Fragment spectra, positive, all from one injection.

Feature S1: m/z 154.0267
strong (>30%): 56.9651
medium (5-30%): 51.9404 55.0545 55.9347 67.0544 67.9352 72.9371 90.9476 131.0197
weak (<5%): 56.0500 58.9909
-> Reads as inorganic or metal-containing ion. RT = 1.5 min

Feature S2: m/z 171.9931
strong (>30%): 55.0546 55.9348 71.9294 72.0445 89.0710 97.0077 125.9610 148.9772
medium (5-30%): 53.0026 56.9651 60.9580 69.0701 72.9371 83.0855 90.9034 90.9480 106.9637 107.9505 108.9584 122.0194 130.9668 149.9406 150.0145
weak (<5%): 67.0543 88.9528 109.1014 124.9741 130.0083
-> Reads as inorganic or metal-containing ion. RT = 7.0 min

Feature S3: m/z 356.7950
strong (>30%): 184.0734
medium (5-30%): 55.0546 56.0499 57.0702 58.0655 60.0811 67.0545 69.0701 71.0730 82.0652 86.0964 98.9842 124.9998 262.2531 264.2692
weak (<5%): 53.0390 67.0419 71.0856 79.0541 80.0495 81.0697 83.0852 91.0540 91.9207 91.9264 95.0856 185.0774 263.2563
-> Small ions: 86.0964 C5H12N+, 82.0652 C5H8N+, 69.0701 C5H9+, 67.0545 C5H7+, 60.0811 C3H10N+, 58.0655 C3H8N+, 57.0702 C4H9+, 56.0499 C3H6N+, 55.0546 C4H7+. RT = 14.7 min

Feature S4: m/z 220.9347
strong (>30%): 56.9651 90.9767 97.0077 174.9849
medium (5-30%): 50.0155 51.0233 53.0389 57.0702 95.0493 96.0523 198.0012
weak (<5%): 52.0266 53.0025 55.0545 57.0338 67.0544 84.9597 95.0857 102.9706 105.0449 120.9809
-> No annotation. RT = 6.6 min

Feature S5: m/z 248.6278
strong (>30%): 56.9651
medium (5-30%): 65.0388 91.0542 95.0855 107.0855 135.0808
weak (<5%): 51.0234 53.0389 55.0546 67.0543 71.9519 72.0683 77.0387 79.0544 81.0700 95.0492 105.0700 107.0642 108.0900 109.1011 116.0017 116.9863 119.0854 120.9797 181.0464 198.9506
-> No confident match or formula. RT = 11.1 min

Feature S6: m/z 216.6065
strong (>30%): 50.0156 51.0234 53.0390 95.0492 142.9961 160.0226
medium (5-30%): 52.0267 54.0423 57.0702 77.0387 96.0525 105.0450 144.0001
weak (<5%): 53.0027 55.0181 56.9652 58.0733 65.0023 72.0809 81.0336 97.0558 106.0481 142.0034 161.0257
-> Unassigned. RT = 11.1 min

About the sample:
Source: Homo sapiens
Mass spectrometer: Q Exactive
Run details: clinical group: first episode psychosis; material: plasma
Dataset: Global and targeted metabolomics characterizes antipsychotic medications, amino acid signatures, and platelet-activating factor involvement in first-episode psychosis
